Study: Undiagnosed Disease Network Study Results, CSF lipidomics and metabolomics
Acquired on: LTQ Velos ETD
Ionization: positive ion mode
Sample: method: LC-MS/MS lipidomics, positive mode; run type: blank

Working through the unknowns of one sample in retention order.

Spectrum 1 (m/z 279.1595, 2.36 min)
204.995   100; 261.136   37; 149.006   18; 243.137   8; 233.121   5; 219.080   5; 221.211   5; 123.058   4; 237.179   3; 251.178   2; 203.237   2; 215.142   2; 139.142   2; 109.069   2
Composition C16H23O4+; not identified further. This scan alone may not settle the call. Much of the strong signal is not assigned to this ion.

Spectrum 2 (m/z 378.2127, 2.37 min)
360.113   100; 99.044   97 "C5H7O2+"; 123.080   82 "C8H11O+"; 97.065   74 "C6H9O+"; 113.060   59 "C6H9O2+"; 115.076   53 "C6H11O2+"; 142.099   45; 131.070   41 "C6H11O3+"; 101.060   40 "C5H9O2+"; 360.183   39; 141.091   37 "C8H13O2+"; 95.086   37 "C7H11+"; 137.095   35 "C9H13O+"; 111.081   32 "C7H11O+"; 313.848   31; 280.734   25
Best ion formula, uncertain: C17H32NO8+. This spectrum alone may not be enough to confirm it. Confidence 0.59.

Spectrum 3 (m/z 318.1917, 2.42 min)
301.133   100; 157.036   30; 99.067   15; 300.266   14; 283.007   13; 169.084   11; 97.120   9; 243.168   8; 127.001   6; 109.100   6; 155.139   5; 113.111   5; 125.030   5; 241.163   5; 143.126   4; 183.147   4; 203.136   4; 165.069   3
Composition C15H28NO6+; not identified further. This scan alone may not settle the call. Much of the strong signal is not assigned to this ion.

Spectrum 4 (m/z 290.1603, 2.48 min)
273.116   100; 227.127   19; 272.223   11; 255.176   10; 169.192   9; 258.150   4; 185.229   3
Composition C13H24NO6+; not identified further. This scan alone may not settle the call. Much of the strong signal is not assigned to this ion.

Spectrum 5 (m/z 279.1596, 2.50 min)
149.024   100 "C8H5O3+"; 279.158   98 "C16H23O4+ precursor"; 191.105   15; 221.116   12 "C13H17O3+ loss of C3H6O"; 137.096   10 "C9H13O+"; 220.970   10; 261.221   8; 233.117   8 "C14H17O3+ loss of C2H6O"; 261.148   8 "C16H21O3+ loss of H2O"; 109.101   7 "C8H13+"; 261.185   7; 219.102   6 "C13H15O3+ loss of C3H8O"; 261.110   6; 123.042   5; 196.928   5; 123.081   4 "C8H11O+"; 191.069   4; 233.154   4 "C15H21O2+ loss of CH2O2"
C16H23O4+; most likely C16H22O4 as [M+H]+. No structure assigned. Likely class: Benzene and substituted derivatives. Confidence 0.86.

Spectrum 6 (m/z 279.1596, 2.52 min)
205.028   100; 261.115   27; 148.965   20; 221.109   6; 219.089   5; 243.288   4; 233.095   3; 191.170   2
Composition C16H23O4+; not identified further. This scan alone may not settle the call. Much of the strong signal is not assigned to this ion.

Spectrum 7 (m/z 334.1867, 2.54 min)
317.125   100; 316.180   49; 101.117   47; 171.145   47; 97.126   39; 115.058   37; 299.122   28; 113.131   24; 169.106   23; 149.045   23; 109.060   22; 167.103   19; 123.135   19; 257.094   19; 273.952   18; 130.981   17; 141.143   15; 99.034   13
Composition C15H28NO7+; not identified further. This scan alone may not settle the call. Much of the strong signal is not assigned to this ion.

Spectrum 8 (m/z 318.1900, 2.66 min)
99.044   100 "C5H7O2+"; 128.954   67; 157.086   67 "C8H13O3+"; 97.065   39 "C6H9O+"; 115.075   36 "C6H11O2+"; 234.918   26; 286.075   18; 235.923   18; 129.957   15; 101.060   12 "C5H9O2+"; 132.986   10; 95.903   9; 95.085   8 "C7H11+"; 259.056   8; 284.808   8; 274.771   8; 101.115   7
C15H28NO6+; most likely C15H24O6 as [M+NH4]+. No structure assigned. This scan alone may not settle the call. Confidence 0.85.

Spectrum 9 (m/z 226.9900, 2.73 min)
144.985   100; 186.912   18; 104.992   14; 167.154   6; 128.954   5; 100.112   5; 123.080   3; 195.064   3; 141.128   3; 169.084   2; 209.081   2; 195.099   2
Likely inorganic or metal-containing ion. Confidence 0.80.

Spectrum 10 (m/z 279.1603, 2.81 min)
279.157   100 "C16H23O4+ precursor"; 149.024   43 "C8H5O3+"; 191.105   18; 221.116   7 "C13H17O3+ loss of C3H6O"; 128.954   7; 261.112   6; 261.149   6 "C16H21O3+ loss of H2O"; 220.971   6; 233.117   6 "C14H17O3+ loss of C2H6O"; 219.101   5 "C13H15O3+ loss of C3H8O"; 137.097   5 "C9H13O+"; 123.081   5 "C8H11O+"; 261.222   5; 243.138   5 "C16H19O2+ loss of 2 H2O"; 109.101   4 "C8H13+"; 261.185   4; 123.042   3; 156.948   3
C16H23O4+; most likely C16H22O4 as [M+H]+. No structure assigned. Likely class: Benzene and substituted derivatives. Confidence 0.77.
Chance of each structure for C16H22O4 [M+H]+: 0.14 Dibutyl phthalate, CCCCOC(=O)c1ccccc1C(=O)OCCCC; 0.05 Octyl hydrogen phthalate, CCCCCCCCOC(=O)c1ccccc1C(=O)O; 0.04 Diisobutyl phthalate, CC(C)COC(=O)c1ccccc1C(=O)OCC(C)C; 0.77 not listed

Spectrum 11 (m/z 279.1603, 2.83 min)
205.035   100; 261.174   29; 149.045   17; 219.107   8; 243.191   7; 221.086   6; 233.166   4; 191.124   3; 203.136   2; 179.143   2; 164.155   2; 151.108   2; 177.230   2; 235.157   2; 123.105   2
Composition C16H23O4+; not identified further. This scan alone may not settle the call. Much of the strong signal is not assigned to this ion.

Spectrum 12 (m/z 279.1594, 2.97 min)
149.024   100 "C8H5O3+"; 279.158   94 "C16H23O4+ precursor"; 261.148   12 "C16H21O3+ loss of H2O"; 191.104   11; 123.080   10 "C8H11O+"; 261.112   10; 109.101   9 "C8H13+"; 137.097   9 "C9H13O+"; 261.221   9; 243.140   8 "C16H19O2+ loss of 2 H2O"; 219.103   8 "C13H15O3+ loss of C3H8O"; 233.155   7 "C15H21O2+ loss of CH2O2"; 233.117   7 "C14H17O3+ loss of C2H6O"; 121.101   7 "C9H13+"; 252.929   7; 219.139   7 "C14H19O2+ loss of C2H4O2"; 221.115   6; 109.065   6 "C7H9O+"
C16H23O4+; most likely C16H22O4 as [M+H]+. No structure assigned. Confidence 1.00.
Chance of each structure for C16H22O4 [M+H]+: 0.16 Dibutyl phthalate, CCCCOC(=O)c1ccccc1C(=O)OCCCC; 0.05 Octyl hydrogen phthalate, CCCCCCCCOC(=O)c1ccccc1C(=O)O; 0.04 Diisobutyl phthalate, CC(C)COC(=O)c1ccccc1C(=O)OCC(C)C; 0.75 not listed

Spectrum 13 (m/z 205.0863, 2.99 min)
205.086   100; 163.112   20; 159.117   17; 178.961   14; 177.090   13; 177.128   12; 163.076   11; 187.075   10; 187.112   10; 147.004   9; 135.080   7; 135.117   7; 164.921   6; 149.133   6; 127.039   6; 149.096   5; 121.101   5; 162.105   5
Best ion formula, uncertain: C12H13O3+.

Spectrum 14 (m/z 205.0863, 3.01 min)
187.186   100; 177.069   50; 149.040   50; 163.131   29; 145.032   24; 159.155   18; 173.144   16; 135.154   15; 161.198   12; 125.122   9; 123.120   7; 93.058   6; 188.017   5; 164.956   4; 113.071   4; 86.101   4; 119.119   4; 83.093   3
Best ion formula, uncertain: C12H13O3+. This scan alone may not settle the call. Much of the strong signal is not assigned to this ion.

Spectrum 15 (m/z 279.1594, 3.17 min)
149.024   100 "C8H5O3+"; 279.158   77 "C16H23O4+ precursor"; 123.080   9 "C8H11O+"; 233.154   9 "C15H21O2+ loss of CH2O2"; 137.097   8 "C9H13O+"; 243.138   8 "C16H19O2+ loss of 2 H2O"; 261.186   7; 151.112   7 "C10H15O+"; 121.101   6 "C9H13+"; 261.149   6 "C16H21O3+ loss of H2O"; 107.086   6 "C8H11+"; 191.106   6 "C12H15O2+ loss of C4H8O2"; 221.116   6 "C13H17O3+ loss of C3H6O"; 135.117   5 "C10H15+"; 111.044   5 "C6H7O2+"; 261.222   5; 95.085   5 "C7H11+"; 125.060   5 "C7H9O2+"
C16H23O4+; most likely C16H22O4 as [M+H]+. No structure assigned. Confidence 0.93.
Chance of each structure for C16H22O4 [M+H]+: 0.16 Dibutyl phthalate, CCCCOC(=O)c1ccccc1C(=O)OCCCC; 0.03 bis(prop-1-ynyl) decanedioate, CC#COC(=O)CCCCCCCCC(=O)OC#CC; 0.03 Diisobutyl phthalate, CC(C)COC(=O)c1ccccc1C(=O)OCC(C)C; 0.78 not listed
